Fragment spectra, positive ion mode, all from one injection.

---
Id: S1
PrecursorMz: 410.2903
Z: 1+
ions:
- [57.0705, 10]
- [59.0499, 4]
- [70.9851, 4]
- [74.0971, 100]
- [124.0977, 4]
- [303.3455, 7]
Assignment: Best ion formula, uncertain: C23H40NO5+. Confidence 0.68. tR 4.0 min.
Peaks:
- 74.0971: C4H12N+
- 59.0499: C3H7O+
- 57.0705: C4H9+

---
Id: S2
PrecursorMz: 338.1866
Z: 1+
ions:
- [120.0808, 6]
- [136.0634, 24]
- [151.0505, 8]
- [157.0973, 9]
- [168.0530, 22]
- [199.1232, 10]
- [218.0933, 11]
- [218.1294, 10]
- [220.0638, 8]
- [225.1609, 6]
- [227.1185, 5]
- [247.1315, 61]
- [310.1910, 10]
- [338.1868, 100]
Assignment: Best ion formula, uncertain: C20H24N3O2+. Confidence 0.85. tR 3.9 min.
Peaks:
- 338.1868: C20H24N3O2+ precursor
- 247.1315: C13H17N3O2+•
- 227.1185: C14H15N2O+
- 220.0638: C14H8N2O+•
- 218.1294: C12H16N3O+
- 218.0933: C11H12N3O2+
- 199.1232: C13H15N2+
- 157.0973: C7H13N2O2+
- 151.0505: C7H7N2O2+
- 136.0634: C7H8N2O+•
- 120.0808: C8H10N+

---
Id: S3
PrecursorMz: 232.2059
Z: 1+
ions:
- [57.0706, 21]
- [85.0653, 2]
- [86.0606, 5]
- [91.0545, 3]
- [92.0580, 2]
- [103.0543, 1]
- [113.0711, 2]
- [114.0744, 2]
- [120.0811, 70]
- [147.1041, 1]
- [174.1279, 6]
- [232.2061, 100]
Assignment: C16H26N+; most likely C16H25N as [M+H]+. No structure assigned. Confidence 0.74. tR 3.9 min.
Peaks:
- 232.2061: C16H26N+ precursor
- 174.1279: C12H16N+ (loss of C4H10)
- 120.0811: C8H10N+
- 91.0545: C7H7+
- 57.0706: C4H9+

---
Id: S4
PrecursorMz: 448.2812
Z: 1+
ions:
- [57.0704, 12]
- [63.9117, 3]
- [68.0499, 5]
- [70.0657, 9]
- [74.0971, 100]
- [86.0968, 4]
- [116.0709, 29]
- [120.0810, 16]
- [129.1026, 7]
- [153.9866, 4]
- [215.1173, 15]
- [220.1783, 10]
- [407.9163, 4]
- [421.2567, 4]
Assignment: Fragments with one fitting formula: 129.1026 C6H13N2O+, 120.0810 C8H10N+, 116.0709 C5H10NO2+, 70.0657 C4H8N+, 68.0499 C4H6N+, 57.0704 C4H9+. Commonly read as 120.0810 (phenylalanine immonium), though other structures fit. tR 3.9 min.

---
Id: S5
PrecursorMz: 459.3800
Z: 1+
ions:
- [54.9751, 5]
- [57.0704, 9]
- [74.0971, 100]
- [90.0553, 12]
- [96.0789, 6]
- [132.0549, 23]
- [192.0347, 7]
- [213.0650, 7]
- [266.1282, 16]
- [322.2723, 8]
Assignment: Fragments with one fitting formula: 90.0553 C3H8NO2+, 74.0971 C4H12N+, 57.0704 C4H9+. Candidate ion formulas, none certain: C25H51N2O5+ 0.34. tR 4.0 min.

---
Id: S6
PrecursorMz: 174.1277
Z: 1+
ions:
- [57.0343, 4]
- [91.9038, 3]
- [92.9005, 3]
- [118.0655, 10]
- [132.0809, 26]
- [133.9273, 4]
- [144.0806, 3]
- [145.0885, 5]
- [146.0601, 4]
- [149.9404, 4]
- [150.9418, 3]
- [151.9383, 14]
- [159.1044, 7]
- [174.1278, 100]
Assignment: [M+H]+ of C12H15N, probably 2,2,4-Trimethyl-1,2-dihydroquinoline, CC1=CC(C)(C)Nc2ccccc21. Class: Quinolines and derivatives. Confidence 0.80. tR 4.1 min.
Chance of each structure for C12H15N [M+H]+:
- 2,2,4-Trimethyl-1,2-dihydroquinoline, CC1=CC(C)(C)Nc2ccccc21: 80%
- not listed: 20%
Peaks:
- 174.1278: C12H16N+ precursor
- 159.1044: C11H13N+•
- 145.0885: C10H11N+•
- 144.0806: C10H10N+ (loss of C2H6)
- 132.0809: C9H10N+ (loss of C3H6)
- 118.0655: C8H8N+ (loss of C4H8)

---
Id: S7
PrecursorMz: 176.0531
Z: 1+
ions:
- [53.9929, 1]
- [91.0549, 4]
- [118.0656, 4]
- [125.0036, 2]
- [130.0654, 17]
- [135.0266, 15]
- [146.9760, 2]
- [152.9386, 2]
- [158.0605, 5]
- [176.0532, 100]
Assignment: Fragments with one fitting formula: 130.0654 C9H8N+, 118.0656 C8H8N+, 91.0549 C7H7+. Commonly read as 130.0654 (indole methylene), 91.0549 (benzyl or tropylium), though other structures fit. tR 3.9 min.

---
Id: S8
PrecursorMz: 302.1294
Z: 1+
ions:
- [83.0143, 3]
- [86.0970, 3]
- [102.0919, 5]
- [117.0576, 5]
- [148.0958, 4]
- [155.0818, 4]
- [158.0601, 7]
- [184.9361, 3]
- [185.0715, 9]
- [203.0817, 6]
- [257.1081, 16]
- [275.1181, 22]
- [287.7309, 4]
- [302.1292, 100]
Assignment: Best ion formula, uncertain: C19H16N3O+. Confidence 0.83. tR 3.9 min.
Peaks:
- 302.1292: C19H16N3O+ precursor
- 275.1181: C18H15N2O+ (loss of HCN)
- 257.1081: C18H13N2+ (loss of CH3NO)
- 185.0715: C11H9N2O+
- 158.0601: C10H8NO+
- 117.0576: C8H7N+•

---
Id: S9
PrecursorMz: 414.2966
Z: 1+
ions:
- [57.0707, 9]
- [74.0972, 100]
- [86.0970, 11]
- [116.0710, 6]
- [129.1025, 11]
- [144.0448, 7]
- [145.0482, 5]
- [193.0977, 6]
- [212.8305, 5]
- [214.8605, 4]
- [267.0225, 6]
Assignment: Fragments with one fitting formula: 129.1025 C6H13N2O+, 116.0710 C5H10NO2+, 86.0970 C5H12N+. tR 3.9 min.

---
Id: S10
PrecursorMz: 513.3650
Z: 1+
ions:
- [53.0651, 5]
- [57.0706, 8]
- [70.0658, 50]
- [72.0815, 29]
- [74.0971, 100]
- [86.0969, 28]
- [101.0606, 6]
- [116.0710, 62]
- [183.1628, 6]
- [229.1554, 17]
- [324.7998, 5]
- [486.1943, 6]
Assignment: Fragments with one fitting formula: 116.0710 C5H10NO2+, 86.0969 C5H12N+, 74.0971 C4H12N+. Commonly read as 86.0969 (leucine or isoleucine immonium), though other structures fit. tR 4.0 min.

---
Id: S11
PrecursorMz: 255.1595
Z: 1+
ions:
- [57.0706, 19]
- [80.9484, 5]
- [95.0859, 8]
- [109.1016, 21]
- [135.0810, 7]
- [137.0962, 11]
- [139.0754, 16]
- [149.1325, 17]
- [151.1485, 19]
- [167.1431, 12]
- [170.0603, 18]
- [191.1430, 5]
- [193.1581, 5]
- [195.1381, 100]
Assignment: C14H23O4+; most likely C14H22O4 as [M+H]+. No structure assigned. Confidence 0.90. tR 3.9 min.
Peaks:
- 195.1381: C12H19O2+ (loss of C2H4O2)
- 191.1430: C13H19O+ (loss of CH2O2 + H2O)
- 167.1431: C11H19O+ (loss of C3H4O3)
- 151.1485: C11H19+
- 149.1325: C11H17+
- 139.0754: C8H11O2+
- 137.0962: C9H13O+
- 135.0810: C9H11O+
- 109.1016: C8H13+
- 95.0859: C7H11+
- 57.0706: C4H9+

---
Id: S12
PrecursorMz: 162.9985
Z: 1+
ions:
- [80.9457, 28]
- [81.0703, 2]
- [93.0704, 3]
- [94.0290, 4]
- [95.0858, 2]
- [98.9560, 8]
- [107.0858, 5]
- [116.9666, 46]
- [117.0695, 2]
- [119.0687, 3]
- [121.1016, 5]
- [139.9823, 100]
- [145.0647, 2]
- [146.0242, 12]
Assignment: Likely inorganic or metal-containing ion. Confidence 0.80. tR 3.8 min.

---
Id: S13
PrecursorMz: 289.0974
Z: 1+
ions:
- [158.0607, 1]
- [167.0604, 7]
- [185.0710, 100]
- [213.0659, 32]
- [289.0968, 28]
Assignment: Tentatively Eudistomin y1, O=C(c1ccc(O)cc1)c1nccc2c1[nH]c1ccccc12 (C18H12N2O2, [M+H]+). Confidence 0.54. tR 3.9 min.
Chance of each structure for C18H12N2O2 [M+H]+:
- Eudistomin y1, O=C(c1ccc(O)cc1)c1nccc2c1[nH]c1ccccc12: 54%
- not listed: 46%
Peaks:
- 289.0968: C18H13N2O2+ precursor
- 213.0659: C12H9N2O2+ (loss of C6H4)
- 185.0710: C11H9N2O+
- 167.0604: C11H7N2+

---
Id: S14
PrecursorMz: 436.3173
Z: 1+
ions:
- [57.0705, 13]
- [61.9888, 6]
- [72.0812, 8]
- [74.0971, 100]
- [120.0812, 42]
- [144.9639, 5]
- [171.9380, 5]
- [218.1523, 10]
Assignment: Best ion formula, uncertain: C24H42N3O4+. Class: Carboxylic acids and derivatives. Confidence 0.78. tR 3.9 min.
Peaks:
- 120.0812: C8H10N+
- 74.0971: C4H12N+
- 72.0812: C4H10N+
- 57.0705: C4H9+

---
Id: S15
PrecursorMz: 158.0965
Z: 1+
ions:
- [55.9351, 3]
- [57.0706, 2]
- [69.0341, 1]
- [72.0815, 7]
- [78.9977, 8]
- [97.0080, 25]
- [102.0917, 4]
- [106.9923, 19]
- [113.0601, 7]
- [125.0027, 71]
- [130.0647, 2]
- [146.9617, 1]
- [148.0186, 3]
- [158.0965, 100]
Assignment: Best ion formula, uncertain: C11H12N+. Possibly formed in the source. Some main peaks are unassigned, so the spectrum may be mixed. tR 4.0 min.

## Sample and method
Sample origin: Bacillus subtilis
Treatment: asulam
Data set: ChemProp2-Xenobiotic Metabolism
MassIVE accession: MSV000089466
